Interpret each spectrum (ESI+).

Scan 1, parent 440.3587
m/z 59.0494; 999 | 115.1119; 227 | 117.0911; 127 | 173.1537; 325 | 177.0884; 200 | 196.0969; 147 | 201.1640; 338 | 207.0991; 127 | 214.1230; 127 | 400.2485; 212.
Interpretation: Likely formula C22H46O7 ([M+NH4]+, ion C22H50NO7+). Likely class: Organooxygen compounds. A better scan would help confirm this. Estimated probability 0.88. It comes off at 374 s.
Assigned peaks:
- 201.1640: C15H21+
- 173.1537: C10H21O2+
- 117.0911: C6H13O2+
- 115.1119: C7H15O+
- 59.0494: C3H7O+
Possible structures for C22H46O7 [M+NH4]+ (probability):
- 0.24 CCCCOCC(C)OCC(C)OCC(C)OCC(C)OCC(C)OCC(C)O
- 0.14 CCCCOC(C)COC(C)COC(C)COC(C)COC(C)COC(C)CO
- 0.03 CC(C)COC(C)COC(C)COC(C)COC(C)COC(C)COC(C)CO
- 0.59 none of these

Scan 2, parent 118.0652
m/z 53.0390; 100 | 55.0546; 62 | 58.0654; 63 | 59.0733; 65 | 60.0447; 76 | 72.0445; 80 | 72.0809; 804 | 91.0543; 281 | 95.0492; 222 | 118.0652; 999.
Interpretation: Ion formula probably C8H8N+. It comes off at 376 s.

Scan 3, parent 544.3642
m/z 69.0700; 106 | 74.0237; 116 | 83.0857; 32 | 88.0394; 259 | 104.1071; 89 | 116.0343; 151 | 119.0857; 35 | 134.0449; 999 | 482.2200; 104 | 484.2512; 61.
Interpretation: Ion formula probably C32H50NO6+. A better scan would help confirm this. Estimated probability 0.61. It comes off at 377 s.
Assigned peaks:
- 134.0449: C4H8NO4+
- 116.0343: C4H6NO3+
- 104.1071: C5H14NO+
- 88.0394: C3H6NO2+
- 74.0237: C2H4NO2+
- 69.0700: C5H9+

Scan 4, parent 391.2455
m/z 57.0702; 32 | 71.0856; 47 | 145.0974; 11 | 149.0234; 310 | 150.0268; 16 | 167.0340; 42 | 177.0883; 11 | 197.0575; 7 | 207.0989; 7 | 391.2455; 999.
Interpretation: Ion formula probably C21H36NaO5+. A better scan would help confirm this. Estimated probability 0.81. It comes off at 377 s.
Assigned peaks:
- 391.2455: C21H36NaO5+ (precursor)
- 167.0340: C8H7O4+
- 149.0234: C8H5O3+
- 71.0856: C5H11+
- 57.0702: C4H9+

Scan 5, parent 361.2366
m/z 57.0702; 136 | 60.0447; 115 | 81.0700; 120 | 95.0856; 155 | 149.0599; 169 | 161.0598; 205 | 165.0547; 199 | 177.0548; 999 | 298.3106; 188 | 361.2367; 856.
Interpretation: Ion formula probably C22H33O4+. A better scan would help confirm this. Estimated probability 0.71. It comes off at 377 s.
Assigned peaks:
- 361.2367: C22H33O4+ (precursor)
- 177.0548: C10H9O3+
- 165.0547: C9H9O3+
- 161.0598: C10H9O2+
- 149.0599: C9H9O2+
- 95.0856: C7H11+
- 81.0700: C6H9+
- 57.0702: C4H9+

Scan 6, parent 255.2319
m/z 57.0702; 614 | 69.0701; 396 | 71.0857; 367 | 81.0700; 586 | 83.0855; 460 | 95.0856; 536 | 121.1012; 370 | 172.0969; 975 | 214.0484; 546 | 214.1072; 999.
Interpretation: Fragments with one fitting formula: 95.0856 C7H11+, 83.0855 C6H11+, 81.0700 C6H9+, 71.0857 C5H11+, 69.0701 C5H9+, 57.0702 C4H9+. No confident formula. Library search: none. It comes off at 380 s.

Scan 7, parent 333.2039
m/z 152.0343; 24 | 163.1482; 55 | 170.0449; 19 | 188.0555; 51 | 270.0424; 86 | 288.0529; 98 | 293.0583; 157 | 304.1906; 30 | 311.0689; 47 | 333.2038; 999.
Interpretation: Ion formula probably C18H30NaO4+. A better scan would help confirm this. It comes off at 381 s.

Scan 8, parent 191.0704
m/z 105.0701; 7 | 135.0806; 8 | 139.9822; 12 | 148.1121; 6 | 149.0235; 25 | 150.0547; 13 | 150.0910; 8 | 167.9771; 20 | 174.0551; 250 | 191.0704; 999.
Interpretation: Ion formula probably C11H11O3+. A better scan would help confirm this. It comes off at 382 s.

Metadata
Source: Alternaria
MS platform: Q Exactive
Study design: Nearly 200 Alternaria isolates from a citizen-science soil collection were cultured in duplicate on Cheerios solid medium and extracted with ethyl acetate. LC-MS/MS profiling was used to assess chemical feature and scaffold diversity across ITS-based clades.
Extract: ethyl acetate
Material: fungal culture extract
Method: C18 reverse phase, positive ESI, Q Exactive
Time: 3 weeks
Dataset: Chemical and Genetic Fungal Diversity
Repository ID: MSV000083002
